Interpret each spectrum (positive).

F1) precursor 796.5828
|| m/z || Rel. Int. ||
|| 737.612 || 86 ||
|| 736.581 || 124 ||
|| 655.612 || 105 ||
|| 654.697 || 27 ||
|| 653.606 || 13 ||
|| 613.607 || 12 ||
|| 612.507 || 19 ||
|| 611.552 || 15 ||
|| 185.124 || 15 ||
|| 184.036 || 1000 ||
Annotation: Ion C45H83NO8P+, likely [M+H]+ of C45H82NO8P; structure open. Estimated probability 0.75. Eluted at 54.4 min.
Assigned peaks: 184.036 C4H11NO5P+

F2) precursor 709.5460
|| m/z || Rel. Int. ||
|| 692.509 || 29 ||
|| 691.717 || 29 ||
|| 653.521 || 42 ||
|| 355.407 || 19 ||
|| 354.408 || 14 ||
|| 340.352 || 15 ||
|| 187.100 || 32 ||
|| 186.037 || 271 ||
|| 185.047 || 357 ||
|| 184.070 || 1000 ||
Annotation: Formula candidates: C37H78N2O8P+ (score 0.13, explains 80%). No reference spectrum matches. Eluted at 51.6 min.

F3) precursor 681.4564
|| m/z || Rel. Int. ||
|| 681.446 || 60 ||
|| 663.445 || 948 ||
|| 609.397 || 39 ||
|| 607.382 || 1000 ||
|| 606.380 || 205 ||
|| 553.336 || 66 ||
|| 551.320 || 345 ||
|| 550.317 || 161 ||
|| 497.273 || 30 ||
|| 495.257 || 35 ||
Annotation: Mass differences fit H2O to 663.445. Formula candidates: C38H65O10+ (score 0.88, explains 89%). Top candidate: [M+H]+ of C38H64O10. If C38H65O10+: main product ions: 663.445 C38H63O9+, 607.382 C34H55O9+, 553.336 C30H49O9+, 551.320 C30H47O9+. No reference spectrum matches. Eluted at 50.9 min.

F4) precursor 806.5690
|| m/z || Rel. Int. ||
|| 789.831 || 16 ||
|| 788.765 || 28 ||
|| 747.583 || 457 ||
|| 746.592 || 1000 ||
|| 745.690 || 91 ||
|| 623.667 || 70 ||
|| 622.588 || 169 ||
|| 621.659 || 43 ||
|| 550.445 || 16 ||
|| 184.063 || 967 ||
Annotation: Best ion formula, uncertain: C46H81NO8P+. Eluted at 52.8 min.

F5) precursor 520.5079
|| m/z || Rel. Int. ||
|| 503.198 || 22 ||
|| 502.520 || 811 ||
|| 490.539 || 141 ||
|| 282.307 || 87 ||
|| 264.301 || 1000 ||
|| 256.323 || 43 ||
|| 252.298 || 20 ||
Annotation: Composition C34H66NO2+; not identified further. A better scan would help confirm this. Much of the strong signal is not assigned to this ion. Eluted at 56.2 min.

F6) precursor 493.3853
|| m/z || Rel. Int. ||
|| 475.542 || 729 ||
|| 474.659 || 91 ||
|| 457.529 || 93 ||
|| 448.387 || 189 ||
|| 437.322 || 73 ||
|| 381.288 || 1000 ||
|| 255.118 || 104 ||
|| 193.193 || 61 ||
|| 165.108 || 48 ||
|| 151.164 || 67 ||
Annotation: Best ion formula, uncertain: C28H54NaO5+. A better scan would help confirm this. Eluted at 54.0 min.

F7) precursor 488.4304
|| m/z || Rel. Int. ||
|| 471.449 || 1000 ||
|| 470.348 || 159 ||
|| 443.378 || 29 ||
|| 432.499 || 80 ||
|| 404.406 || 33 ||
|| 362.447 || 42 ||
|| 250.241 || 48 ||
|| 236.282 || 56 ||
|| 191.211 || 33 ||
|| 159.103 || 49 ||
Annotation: Best ion formula, uncertain: C28H58NO5+. Another ion of the same compound would help confirm this. Much of the strong signal is not assigned to this ion. Eluted at 54.2 min.

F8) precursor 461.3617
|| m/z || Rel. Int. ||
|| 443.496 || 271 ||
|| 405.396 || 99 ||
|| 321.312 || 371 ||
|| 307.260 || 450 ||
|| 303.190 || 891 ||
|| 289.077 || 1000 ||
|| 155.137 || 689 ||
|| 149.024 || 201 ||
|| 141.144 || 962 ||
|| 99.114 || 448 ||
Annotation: Composition C29H49O4+; not identified further. A better scan would help confirm this. Much of the strong signal is not assigned to this ion. Eluted at 56.3 min.

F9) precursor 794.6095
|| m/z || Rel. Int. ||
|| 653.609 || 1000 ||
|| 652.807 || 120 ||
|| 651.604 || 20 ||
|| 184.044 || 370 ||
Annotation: Best ion formula, uncertain: C46H85NO7P+. A better scan would help confirm this. Eluted at 56.3 min.

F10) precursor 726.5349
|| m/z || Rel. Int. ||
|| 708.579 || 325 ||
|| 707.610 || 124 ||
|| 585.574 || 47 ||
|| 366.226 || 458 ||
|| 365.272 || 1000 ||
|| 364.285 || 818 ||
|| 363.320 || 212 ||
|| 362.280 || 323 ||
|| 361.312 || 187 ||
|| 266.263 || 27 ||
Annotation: Best ion formula, uncertain: C41H75NO7P+. What was isolated is the M+2 isotope of that ion. Estimated probability 0.77. Eluted at 55.4 min.

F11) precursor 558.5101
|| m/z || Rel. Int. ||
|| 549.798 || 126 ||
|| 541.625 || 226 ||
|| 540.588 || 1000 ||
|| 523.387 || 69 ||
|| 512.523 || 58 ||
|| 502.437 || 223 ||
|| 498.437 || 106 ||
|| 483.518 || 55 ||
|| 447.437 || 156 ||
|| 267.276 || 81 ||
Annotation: Best ion formula, uncertain: C33H68NO5+. A better scan would help confirm this. Eluted at 53.8 min.

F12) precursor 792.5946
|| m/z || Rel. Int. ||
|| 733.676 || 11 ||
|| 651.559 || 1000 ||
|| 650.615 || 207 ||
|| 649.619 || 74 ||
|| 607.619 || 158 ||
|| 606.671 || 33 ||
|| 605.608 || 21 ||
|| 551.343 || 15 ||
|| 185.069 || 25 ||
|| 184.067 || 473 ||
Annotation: Best ion formula, uncertain: C46H83NO7P+. A better scan would help confirm this. Estimated probability 0.57. Eluted at 53.8 min.
Assigned peaks: 607.619 C44H79+

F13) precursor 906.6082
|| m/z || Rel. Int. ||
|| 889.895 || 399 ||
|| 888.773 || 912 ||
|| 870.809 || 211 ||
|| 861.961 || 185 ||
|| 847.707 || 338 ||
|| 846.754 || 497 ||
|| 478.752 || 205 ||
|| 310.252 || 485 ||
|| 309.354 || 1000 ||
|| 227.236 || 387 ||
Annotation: Best ion formula, uncertain: C47H89NO13P+. A better scan would help confirm this. Much of the strong signal is not assigned to this ion. Eluted at 52.8 min.

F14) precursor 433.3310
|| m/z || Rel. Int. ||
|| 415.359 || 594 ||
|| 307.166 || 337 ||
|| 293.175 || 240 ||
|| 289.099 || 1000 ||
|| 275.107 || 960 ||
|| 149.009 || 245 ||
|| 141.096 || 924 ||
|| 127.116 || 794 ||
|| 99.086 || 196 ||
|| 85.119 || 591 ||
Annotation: Composition C27H45O4+; not identified further. A better scan would help confirm this. Much of the strong signal is not assigned to this ion. Eluted at 54.9 min.

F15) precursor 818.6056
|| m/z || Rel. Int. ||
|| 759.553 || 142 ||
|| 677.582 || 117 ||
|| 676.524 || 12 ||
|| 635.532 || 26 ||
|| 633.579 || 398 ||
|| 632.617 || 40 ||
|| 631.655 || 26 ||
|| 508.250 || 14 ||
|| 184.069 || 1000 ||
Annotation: Best ion formula, uncertain: C48H85NO7P+. Eluted at 54.8 min.

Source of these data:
Species: Homo sapiens
Mass spectrometer: LTQ Orbitrap Velos
Sample: material: primary human microvascular endothelial cells; extract: MPLEx chloroform phase (lipids); treatment: mock infection; time: 48 h; method: lipidomics, positive mode, HSS T3 column, LTQ Orbitrap Velos
Title: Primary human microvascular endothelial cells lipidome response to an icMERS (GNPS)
